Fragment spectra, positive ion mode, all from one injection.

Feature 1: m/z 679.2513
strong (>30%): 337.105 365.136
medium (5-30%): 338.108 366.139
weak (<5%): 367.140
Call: Tentative formulas, best first: C29H43O18+ 0.08. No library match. It comes off at 6.2 min.

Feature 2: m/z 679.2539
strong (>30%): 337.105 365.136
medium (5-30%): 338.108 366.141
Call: Tentative formulas, best first: C40H39O10+ 0.21. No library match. It comes off at 6.6 min.

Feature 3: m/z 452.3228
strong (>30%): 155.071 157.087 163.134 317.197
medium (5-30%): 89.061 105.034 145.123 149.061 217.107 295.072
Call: Tentatively Bis[2-(2-butoxyethoxy)ethyl] hexandioate, CCCCOCCOCCOC(=O)CCCCC(=O)OCCOCCOCCCC (C22H42O8, [M+NH4]+). Confidence 0.66. It comes off at 6.7 min.
Peaks:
- 217.107 C10H17O5+
- 163.134 C8H19O3+
- 157.087 C8H13O3+
- 155.071 C8H11O3+
- 149.061 C9H9O2+
- 145.123 C8H17O2+
- 105.034 C7H5O+
- 89.061 C4H9O2+
Structure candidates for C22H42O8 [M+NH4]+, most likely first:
- Bis[2-(2-butoxyethoxy)ethyl] hexandioate, CCCCOCCOCCOC(=O)CCCCC(=O)OCCOCCOCCCC: 0.66
- bis[2-[2-(2-methylpropoxy)ethoxy]ethyl] hexanedioate, CC(C)COCCOCCOC(=O)CCCCC(=O)OCCOCCOCC(C)C: 0.05
- not listed: 0.29

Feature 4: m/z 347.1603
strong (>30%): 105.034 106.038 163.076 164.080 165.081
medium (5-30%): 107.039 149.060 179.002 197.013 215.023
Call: Ion formula probably C14H29NaO6P+. This scan alone may not settle the call. Confidence 0.72. It comes off at 6.6 min.
Peaks:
- 163.076 C10H11O2+
- 149.060 C9H9O2+
- 105.034 C7H5O+

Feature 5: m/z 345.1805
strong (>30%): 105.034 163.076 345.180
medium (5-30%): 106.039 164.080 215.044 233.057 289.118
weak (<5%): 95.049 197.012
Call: C15H31NaO5P+; most likely C15H31O5P as [M+Na]+. No structure assigned. This scan alone may not settle the call. Confidence 0.73. It comes off at 6.5 min.
Peaks:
- 345.180 C15H31NaO5P+ precursor
- 289.118 C11H23NaO5P+ (loss of C4H8)
- 233.057 C7H15NaO5P+
- 215.044 C7H13NaO4P+
- 163.076 C10H11O2+
- 105.034 C7H5O+
Structure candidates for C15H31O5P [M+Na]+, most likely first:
- butyl 3-dibutoxyphosphorylpropanoate, CCCCOC(=O)CCP(=O)(OCCCC)OCCCC: 0.33
- butyl 2-dibutoxyphosphorylpropanoate, CCCCOC(=O)C(C)P(=O)(OCCCC)OCCCC: 0.05
- not listed: 0.62

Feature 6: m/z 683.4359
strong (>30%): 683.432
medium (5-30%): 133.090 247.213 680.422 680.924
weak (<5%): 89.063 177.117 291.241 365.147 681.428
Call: Ion formula probably C35H64NaO11+. This scan alone may not settle the call. It comes off at 7.0 min.

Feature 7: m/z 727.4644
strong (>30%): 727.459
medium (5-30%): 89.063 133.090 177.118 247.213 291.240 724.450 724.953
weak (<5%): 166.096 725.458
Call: Ion formula probably C37H68NaO12+. Another ion of the same compound would help confirm this. It comes off at 7.0 min.

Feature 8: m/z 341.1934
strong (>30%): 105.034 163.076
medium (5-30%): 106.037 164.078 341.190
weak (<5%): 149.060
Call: Tentative formulas, best first: C13H29N2O8+ 0.08. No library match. It comes off at 5.9 min.

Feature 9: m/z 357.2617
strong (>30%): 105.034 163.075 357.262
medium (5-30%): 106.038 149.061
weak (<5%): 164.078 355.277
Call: Tentative formulas, best first: C20H37O5+ 0.45; C18H38NaO5+ 0.08. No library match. It comes off at 6.6 min.

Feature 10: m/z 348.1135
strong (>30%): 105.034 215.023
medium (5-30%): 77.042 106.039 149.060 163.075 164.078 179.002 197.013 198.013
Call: Formula: undetermined. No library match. It comes off at 6.6 min.

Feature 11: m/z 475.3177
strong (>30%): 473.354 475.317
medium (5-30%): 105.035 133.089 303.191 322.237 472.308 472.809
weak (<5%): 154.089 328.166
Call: Ion formula probably C27H43N2O5+. The call may need more than this one scan. Some main peaks are unassigned, so the spectrum may be mixed. It comes off at 7.3 min.

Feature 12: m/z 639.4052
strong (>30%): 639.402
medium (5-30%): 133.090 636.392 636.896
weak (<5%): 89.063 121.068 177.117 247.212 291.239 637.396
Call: Ion formula probably C33H60NaO10+. This scan alone may not settle the call. It comes off at 7.0 min.

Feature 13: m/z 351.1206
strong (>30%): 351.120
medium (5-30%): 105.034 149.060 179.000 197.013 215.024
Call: The ion is C21H19O5+. This scan alone may not settle the call. Confidence 0.92. It comes off at 6.3 min.
Peaks:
- 351.120 C21H19O5+ precursor
- 149.060 C9H9O2+
- 105.034 C7H5O+

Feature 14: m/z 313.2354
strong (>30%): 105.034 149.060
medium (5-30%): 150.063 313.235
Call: Tentative formulas, best first: C18H33O4+ 0.23. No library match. It comes off at 6.6 min.

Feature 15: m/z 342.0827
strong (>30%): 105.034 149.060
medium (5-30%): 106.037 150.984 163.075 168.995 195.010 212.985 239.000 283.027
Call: Likely calcium adduct ion: CaC17H19N2OCl+. Confidence 0.55. It comes off at 6.0 min.

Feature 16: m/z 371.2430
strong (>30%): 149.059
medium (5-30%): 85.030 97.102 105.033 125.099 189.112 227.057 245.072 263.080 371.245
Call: Ion formula probably C20H35O6+. Another ion of the same compound would help confirm this. Confidence 0.61. It comes off at 6.1 min.
Peaks:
- 371.245 C20H35O6+ precursor
- 189.112 C9H17O4+
- 149.059 C9H9O2+
- 105.033 C7H5O+
- 97.102 C7H13+
- 85.030 C4H5O2+

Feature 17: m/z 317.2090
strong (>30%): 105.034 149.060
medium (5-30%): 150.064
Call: C18H30NaO3+; most likely C18H30O3 as [M+Na]+. No structure assigned. Another ion of the same compound would help confirm this. Confidence 0.82. It comes off at 6.7 min.
Peaks:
- 149.060 C9H9O2+
- 105.034 C7H5O+

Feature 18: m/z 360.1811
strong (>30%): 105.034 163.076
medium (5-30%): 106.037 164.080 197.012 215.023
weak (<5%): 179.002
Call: Tentatively Di(propylene glycol) dibenzoate, CC(COCC(C)OC(=O)c1ccccc1)OC(=O)c1ccccc1 (C20H22O5, [M+NH4]+). Confidence 0.62. It comes off at 6.8 min.
Peaks:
- 163.076 C10H11O2+
- 105.034 C7H5O+
Structure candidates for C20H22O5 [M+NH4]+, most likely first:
- Di(propylene glycol) dibenzoate, CC(COCC(C)OC(=O)c1ccccc1)OC(=O)c1ccccc1: 0.62
- 2-(2-benzoyloxypropoxy)propyl benzoate, CC(COC(=O)c1ccccc1)OCC(C)OC(=O)c1ccccc1: 0.14
- 2-(1-benzoyloxypropan-2-yloxy)propyl benzoate, CC(COC(=O)c1ccccc1)OC(C)COC(=O)c1ccccc1: 0.06
- 3-(3-benzoyloxypropoxy)propyl benzoate, O=C(OCCCOCCCOC(=O)c1ccccc1)c1ccccc1: 0.04
- not listed: 0.14

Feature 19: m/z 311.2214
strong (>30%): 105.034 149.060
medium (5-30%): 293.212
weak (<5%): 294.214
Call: C18H31O4+; most likely C18H30O4 as [M+H]+. No structure assigned. Confidence 0.89. It comes off at 6.3 min.
Peaks:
- 293.212 C18H29O3+ (loss of H2O)
- 149.060 C9H9O2+
- 105.034 C7H5O+

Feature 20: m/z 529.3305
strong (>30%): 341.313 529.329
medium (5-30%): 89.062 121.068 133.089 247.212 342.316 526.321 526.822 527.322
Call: Ion formula probably C26H51NaO7P+. Another ion of the same compound would help confirm this. It comes off at 7.1 min.

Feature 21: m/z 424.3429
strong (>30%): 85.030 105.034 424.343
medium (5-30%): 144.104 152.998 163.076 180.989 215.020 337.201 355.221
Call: Ion formula probably C25H46NO4+. Confidence 0.81. It comes off at 6.9 min.
Peaks:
- 424.343 C25H46NO4+ precursor
- 163.076 C10H11O2+
- 105.034 C7H5O+
- 85.030 C4H5O2+

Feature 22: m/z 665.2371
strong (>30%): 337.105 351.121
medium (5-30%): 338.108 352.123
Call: Tentative formulas, best first: C39H37O10+ 0.19. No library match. It comes off at 6.3 min.

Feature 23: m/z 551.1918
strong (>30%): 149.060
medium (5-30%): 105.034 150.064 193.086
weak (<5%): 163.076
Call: The ion is C30H31O10+. This scan alone may not settle the call. Confidence 0.96. It comes off at 6.7 min.
Peaks:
- 193.086 C11H13O3+
- 149.060 C9H9O2+
- 105.034 C7H5O+

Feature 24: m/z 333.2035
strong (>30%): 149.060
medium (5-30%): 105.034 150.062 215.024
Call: Ion formula probably C18H30NaO4+. Another ion of the same compound would help confirm this. Confidence 0.76. It comes off at 6.4 min.
Peaks:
- 149.060 C9H9O2+
- 105.034 C7H5O+

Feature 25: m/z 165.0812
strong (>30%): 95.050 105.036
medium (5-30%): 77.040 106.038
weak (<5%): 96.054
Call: Ion formula probably C10H11O2+. The selected precursor is its M+2 isotope peak. It comes off at 6.8 min.

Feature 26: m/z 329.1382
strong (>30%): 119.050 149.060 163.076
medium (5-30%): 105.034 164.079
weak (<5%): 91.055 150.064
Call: Tentatively 2-(2-benzoyloxyethoxy)ethyl 4-methylbenzoate, Cc1ccc(C(=O)OCCOCCOC(=O)c2ccccc2)cc1 (C19H20O5, [M+H]+). Confidence 0.62. It comes off at 6.4 min.
Peaks:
- 163.076 C10H11O2+
- 149.060 C9H9O2+
- 119.050 C8H7O+
- 105.034 C7H5O+
Structure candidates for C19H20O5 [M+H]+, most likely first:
- 2-(2-benzoyloxyethoxy)ethyl 4-methylbenzoate, Cc1ccc(C(=O)OCCOCCOC(=O)c2ccccc2)cc1: 0.62
- not listed: 0.38

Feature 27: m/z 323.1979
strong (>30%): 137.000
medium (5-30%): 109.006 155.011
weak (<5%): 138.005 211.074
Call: Likely butyl 3-dibutoxyphosphorylpropanoate, CCCCOC(=O)CCP(=O)(OCCCC)OCCCC (C15H31O5P, [M+H]+). Class: Organic phosphonic acids and derivatives. Confidence 0.72. It comes off at 6.5 min.
Peaks:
- 211.074 C7H16O5P+
- 137.000 C3H6O4P+
- 109.006 C2H6O3P+
Structure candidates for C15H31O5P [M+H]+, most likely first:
- butyl 3-dibutoxyphosphorylpropanoate, CCCCOC(=O)CCP(=O)(OCCCC)OCCCC: 0.72
- not listed: 0.28

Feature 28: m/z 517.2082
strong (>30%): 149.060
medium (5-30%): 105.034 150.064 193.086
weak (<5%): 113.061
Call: Ion formula probably C27H33O10+. Another ion of the same compound would help confirm this. Confidence 0.85. It comes off at 6.5 min.
Peaks:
- 193.086 C11H13O3+
- 149.060 C9H9O2+
- 105.034 C7H5O+

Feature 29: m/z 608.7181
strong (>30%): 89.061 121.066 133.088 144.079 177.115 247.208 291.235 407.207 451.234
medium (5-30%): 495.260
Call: Low-mass fragments fit 89.061 C4H9O2+. Often a marker: 89.061 (polyethylene glycol unit); isomers are possible. Formula: undetermined. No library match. It comes off at 6.9 min.

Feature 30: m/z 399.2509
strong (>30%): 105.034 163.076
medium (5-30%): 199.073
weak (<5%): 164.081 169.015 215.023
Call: Tentatively Tri(butoxyethyl)phosphate, CCCCOCCOP(=O)(OCCOCCCC)OCCOCCCC (C18H39O7P, [M+H]+). This scan alone may not settle the call. Confidence 0.70. It comes off at 6.8 min.
Peaks:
- 163.076 C10H11O2+
- 105.034 C7H5O+
Structure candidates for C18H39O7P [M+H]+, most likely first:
- Tri(butoxyethyl)phosphate, CCCCOCCOP(=O)(OCCOCCCC)OCCOCCCC: 0.75
- tris[1-(2-methylpropoxy)ethyl] phosphate, CC(C)COC(C)OP(=O)(OC(C)OCC(C)C)OC(C)OCC(C)C: 0.03
- tris[2-(2-methylpropoxy)ethyl] phosphate, CC(C)COCCOP(=O)(OCCOCC(C)C)OCCOCC(C)C: 0.03
- not listed: 0.19

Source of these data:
Organism: Homo sapiens
Mass spectrometer: maXis
Preparation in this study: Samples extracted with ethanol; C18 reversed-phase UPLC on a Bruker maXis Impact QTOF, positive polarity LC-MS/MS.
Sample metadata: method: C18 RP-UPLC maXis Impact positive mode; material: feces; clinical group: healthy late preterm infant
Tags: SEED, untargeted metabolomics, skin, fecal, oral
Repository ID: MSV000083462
